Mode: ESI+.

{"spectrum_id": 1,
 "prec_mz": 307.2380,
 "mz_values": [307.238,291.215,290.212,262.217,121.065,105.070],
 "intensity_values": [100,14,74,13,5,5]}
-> The ion is C18H31N2O2+. It comes off at 6.2 min.

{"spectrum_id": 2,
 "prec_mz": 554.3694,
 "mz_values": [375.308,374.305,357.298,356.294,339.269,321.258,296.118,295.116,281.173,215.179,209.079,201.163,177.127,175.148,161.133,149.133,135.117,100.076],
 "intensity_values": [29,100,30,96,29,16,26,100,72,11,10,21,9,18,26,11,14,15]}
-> Likely formula C30H51NO8 ([M+H]+, ion C30H52NO8+). It comes off at 7.7 min.

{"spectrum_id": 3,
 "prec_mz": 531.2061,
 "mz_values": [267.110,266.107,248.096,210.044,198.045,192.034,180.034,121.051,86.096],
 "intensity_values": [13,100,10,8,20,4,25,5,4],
 "ann": ["","C11H16N5OS+","C11H14N5S+","C7H8N5OS+","C6H8N5OS+","","C6H6N5S+","C5H5N4+","C5H12N+"]}
-> Best ion formula, uncertain: C22H31N10O2S2+. Another ion of the same compound would help confirm this. (p = 0.55). It comes off at 5.8 min.

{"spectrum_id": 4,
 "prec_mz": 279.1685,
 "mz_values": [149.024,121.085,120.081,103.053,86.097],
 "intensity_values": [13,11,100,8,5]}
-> Fragments with one fitting formula: 86.097 C5H12N+. Formula: undetermined. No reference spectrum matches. It comes off at 5.7 min.

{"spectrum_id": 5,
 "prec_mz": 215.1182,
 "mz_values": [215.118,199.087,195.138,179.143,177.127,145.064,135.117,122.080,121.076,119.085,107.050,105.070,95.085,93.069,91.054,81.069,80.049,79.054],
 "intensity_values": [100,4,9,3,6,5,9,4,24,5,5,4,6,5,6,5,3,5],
 "ann": ["C13H15N2O+ (precursor)","C12H11N2O+ (CH4 lost)","","","","C10H9O+ (C3H6N2 lost)","","","C7H9N2+ (C6H6O lost)","C9H11+ (C4H4N2O lost)","C7H7O+ (C6H8N2 lost)","C8H9+ (C5H6N2O lost)","C7H11+ (C6H4N2O lost)","C7H9+ (C6H6N2O lost)","C7H7+ (C6H8N2O lost)","C6H9+ (C7H6N2O lost)","C5H6N+ (C8H9NO lost)","C6H7+ (C7H8N2O lost)"]}
-> Likely formula C13H14N2O ([M+H]+, ion C13H15N2O+). (p = 0.77). It comes off at 5.5 min.

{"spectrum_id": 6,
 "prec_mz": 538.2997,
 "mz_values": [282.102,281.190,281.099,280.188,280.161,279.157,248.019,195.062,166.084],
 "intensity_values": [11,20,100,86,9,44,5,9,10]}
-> Ranked ion formulas (unconfirmed): C26H45NNaO9+ (score 0.09, explains 93%). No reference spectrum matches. It comes off at 7.1 min.

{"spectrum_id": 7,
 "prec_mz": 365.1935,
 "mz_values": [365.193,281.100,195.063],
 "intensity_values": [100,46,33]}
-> Best ion formula, uncertain: C18H30NaO6+. It comes off at 8.2 min.

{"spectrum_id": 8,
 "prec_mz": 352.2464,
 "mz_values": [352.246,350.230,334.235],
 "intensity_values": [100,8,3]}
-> The ion is C18H35NNaO4+. It comes off at 7.6 min.

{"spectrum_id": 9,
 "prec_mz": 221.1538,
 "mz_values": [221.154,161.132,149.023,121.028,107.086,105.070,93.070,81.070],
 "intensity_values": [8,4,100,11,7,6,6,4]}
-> Best ion formula, uncertain: C14H21O2+. Some main peaks are unassigned, so the spectrum may be mixed. It comes off at 7.5 min.

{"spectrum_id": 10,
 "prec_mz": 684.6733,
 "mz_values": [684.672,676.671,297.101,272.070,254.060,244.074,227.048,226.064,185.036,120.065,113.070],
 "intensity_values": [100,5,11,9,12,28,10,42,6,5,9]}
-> Fragments with one fitting formula: 120.065 C4H10NO3+, 113.070 C5H9N2O+. Formula: undetermined. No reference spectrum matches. It comes off at 6.2 min.

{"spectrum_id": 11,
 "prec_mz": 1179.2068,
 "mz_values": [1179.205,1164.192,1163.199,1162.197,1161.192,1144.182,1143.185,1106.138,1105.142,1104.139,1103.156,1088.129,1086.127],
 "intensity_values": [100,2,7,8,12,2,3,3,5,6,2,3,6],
 "ann": ["C80H156NO3+ (precursor)","","","","C80H154NO2+ (H2O lost)","","C80H152NO+ (2 H2O lost)","C76H147NO2+•","C77H148O2+•","C77H147O2+ (C3H9NO lost)","C77H148NO+ (C3H8O2 lost)","C76H145NO+•","C77H145O+ (C3H11NO2 lost)"]}
-> Likely the lipid Cer 80:3;O2 (C80H155NO3, [M+H]+). (p = 0.73). It comes off at 8.5 min.

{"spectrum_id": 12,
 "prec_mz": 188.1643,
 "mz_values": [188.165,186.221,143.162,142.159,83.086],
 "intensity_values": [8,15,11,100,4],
 "ann": ["C10H22NO2+ (precursor)","","","C9H20N+ (CH2O2 lost)",""]}
-> Best ion formula, uncertain: C10H22NO2+. Likely class: Carboxylic acids and derivatives. (p = 0.76). It comes off at 5.8 min.

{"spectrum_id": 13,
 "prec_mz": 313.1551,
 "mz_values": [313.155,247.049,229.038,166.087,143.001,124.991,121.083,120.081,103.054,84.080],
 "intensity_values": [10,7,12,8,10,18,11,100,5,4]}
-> Fragments with one fitting formula: 120.081 C8H10N+, 103.054 C8H7+. Formula: undetermined. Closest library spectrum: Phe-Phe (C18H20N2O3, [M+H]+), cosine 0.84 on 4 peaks; too weak to name it. It comes off at 4.8 min.

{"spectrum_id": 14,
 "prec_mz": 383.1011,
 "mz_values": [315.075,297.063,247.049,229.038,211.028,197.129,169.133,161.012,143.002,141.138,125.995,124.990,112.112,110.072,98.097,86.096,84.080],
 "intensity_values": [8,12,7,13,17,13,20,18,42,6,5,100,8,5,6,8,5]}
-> Fragments with one fitting formula: 169.133 C9H17N2O+, 141.138 C8H17N2+, 112.112 C7H14N+, 98.097 C6H12N+, 86.096 C5H12N+, 84.080 C5H10N+. Formula: undetermined. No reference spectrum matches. It comes off at 4.5 min.

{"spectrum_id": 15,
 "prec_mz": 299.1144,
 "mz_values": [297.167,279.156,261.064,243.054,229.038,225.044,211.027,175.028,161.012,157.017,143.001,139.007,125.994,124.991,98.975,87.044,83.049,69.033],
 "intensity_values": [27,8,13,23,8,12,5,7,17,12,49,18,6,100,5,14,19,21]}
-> Fragments with one fitting formula: 87.044 C4H7O2+, 83.049 C5H7O+, 69.033 C4H5O+. Formula: undetermined. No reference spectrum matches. It comes off at 6.3 min.

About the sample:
Instrument: impact II
This injection: method: positive mode, impact II; run type: blank
Project: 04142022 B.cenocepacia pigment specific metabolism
